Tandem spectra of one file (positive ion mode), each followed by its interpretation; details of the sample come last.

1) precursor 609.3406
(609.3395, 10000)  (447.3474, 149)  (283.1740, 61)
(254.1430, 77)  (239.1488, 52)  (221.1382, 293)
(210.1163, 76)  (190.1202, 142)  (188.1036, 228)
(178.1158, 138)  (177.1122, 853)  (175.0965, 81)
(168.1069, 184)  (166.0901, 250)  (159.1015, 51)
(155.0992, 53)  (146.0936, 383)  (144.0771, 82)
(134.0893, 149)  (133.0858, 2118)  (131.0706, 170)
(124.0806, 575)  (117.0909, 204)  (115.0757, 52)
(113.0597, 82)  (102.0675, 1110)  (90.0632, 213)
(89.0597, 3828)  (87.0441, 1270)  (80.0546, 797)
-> No confident match or formula. Retention 38 s.

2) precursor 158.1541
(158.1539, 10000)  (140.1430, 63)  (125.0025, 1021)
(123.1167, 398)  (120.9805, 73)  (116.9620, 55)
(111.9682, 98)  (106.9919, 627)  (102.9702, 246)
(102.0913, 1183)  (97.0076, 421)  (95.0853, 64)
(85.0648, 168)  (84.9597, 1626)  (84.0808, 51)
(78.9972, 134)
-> No confident match or formula. Retention 39 s.

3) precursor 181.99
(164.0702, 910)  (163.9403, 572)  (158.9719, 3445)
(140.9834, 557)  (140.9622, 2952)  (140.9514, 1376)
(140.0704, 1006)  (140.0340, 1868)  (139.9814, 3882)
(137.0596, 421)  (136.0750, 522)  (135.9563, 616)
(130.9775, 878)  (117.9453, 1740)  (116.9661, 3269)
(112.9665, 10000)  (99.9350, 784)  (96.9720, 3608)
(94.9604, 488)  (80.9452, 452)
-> Likely inorganic or metal-containing ion. Estimated probability 0.80. Retention 114 s.

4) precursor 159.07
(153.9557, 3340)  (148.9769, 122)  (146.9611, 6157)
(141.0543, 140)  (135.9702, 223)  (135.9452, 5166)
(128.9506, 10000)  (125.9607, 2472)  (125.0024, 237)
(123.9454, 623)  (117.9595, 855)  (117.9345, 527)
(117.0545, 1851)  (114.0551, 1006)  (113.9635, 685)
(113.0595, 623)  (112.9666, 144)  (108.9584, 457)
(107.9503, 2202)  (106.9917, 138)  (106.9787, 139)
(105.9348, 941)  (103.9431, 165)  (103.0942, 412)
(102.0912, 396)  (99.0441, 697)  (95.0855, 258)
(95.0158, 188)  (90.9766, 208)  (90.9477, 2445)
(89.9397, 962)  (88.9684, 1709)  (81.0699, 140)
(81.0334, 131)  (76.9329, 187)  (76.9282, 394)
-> Not annotated. Retention 191 s.

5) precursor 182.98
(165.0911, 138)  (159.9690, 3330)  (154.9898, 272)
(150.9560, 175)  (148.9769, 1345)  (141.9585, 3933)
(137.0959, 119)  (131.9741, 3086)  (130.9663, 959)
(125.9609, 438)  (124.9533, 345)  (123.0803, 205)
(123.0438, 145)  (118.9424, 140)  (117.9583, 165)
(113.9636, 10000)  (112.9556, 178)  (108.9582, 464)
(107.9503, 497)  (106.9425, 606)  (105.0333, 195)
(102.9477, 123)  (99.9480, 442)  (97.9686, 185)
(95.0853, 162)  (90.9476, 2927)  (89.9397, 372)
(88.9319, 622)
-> Likely inorganic or metal-containing ion. Estimated probability 0.80. Retention 257 s.

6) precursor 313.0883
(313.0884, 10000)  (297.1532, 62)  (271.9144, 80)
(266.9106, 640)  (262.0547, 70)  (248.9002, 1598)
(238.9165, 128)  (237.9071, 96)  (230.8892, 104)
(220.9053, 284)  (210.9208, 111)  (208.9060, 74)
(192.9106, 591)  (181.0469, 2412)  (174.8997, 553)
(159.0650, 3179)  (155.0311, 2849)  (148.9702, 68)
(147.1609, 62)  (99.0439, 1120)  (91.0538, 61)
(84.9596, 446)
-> Not annotated. Retention 358 s.

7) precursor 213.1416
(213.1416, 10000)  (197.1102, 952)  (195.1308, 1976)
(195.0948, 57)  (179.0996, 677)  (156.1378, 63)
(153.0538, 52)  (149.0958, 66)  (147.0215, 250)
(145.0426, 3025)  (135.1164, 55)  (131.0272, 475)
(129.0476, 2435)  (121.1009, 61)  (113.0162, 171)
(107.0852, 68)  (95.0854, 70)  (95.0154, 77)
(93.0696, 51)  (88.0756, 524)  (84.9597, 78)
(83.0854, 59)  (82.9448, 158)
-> Not annotated. Retention 365 s.

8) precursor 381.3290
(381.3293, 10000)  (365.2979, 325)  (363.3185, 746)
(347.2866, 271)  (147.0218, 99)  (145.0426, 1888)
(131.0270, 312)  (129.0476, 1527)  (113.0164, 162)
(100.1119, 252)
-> No confident match or formula. Retention 571 s.

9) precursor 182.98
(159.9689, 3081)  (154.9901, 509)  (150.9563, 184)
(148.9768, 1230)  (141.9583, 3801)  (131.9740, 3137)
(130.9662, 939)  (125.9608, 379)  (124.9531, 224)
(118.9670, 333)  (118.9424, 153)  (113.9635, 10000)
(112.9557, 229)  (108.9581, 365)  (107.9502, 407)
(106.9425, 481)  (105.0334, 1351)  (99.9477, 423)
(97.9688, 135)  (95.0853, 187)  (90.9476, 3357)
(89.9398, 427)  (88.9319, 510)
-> Likely inorganic or metal-containing ion. Estimated probability 0.80. Retention 572 s.

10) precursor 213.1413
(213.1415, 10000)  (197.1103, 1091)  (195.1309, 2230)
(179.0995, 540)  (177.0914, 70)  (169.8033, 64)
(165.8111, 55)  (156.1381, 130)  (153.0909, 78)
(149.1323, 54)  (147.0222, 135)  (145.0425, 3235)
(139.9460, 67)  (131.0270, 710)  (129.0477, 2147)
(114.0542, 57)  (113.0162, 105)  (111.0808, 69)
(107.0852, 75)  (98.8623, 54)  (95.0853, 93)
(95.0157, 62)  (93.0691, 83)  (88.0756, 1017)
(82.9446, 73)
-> Unknown. Retention 576 s.

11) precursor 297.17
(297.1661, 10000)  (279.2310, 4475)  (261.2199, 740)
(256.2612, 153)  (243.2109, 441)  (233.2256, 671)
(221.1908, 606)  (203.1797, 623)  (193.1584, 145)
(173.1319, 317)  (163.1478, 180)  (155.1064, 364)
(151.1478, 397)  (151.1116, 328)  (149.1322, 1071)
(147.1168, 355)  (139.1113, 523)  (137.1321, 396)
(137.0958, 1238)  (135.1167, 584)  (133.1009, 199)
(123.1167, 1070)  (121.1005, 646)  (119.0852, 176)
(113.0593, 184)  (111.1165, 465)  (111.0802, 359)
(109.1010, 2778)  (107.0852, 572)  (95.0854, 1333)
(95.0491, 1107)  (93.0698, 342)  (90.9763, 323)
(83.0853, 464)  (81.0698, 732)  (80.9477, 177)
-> Unassigned. Retention 612 s.

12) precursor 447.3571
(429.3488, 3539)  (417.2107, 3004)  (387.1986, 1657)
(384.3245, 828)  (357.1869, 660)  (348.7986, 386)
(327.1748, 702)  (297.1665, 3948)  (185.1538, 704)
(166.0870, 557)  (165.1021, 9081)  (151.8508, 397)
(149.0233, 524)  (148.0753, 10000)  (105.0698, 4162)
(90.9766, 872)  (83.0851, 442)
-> Unknown. Retention 619 s.

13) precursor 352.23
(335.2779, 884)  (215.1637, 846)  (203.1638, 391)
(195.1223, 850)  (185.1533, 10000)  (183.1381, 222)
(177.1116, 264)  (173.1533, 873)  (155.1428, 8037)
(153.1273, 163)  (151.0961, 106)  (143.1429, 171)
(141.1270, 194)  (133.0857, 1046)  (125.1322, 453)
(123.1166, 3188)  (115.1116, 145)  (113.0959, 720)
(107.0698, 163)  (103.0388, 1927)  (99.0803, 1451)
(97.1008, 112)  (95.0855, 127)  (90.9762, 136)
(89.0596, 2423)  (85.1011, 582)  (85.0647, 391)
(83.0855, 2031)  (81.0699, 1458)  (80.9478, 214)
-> No confident match or formula. Retention 620 s.

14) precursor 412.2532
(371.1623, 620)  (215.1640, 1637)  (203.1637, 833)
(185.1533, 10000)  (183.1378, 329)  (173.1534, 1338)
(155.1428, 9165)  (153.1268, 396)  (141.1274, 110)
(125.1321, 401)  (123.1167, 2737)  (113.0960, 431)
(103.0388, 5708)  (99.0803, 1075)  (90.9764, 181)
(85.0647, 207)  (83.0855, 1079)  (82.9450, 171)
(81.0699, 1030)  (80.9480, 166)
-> Not annotated. Retention 623 s.

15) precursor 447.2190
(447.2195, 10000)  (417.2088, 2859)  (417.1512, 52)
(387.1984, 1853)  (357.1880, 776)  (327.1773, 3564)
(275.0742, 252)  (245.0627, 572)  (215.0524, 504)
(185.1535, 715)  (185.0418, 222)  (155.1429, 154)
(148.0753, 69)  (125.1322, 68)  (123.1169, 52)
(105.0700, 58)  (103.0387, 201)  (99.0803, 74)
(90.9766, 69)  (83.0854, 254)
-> Unassigned. Retention 623 s.
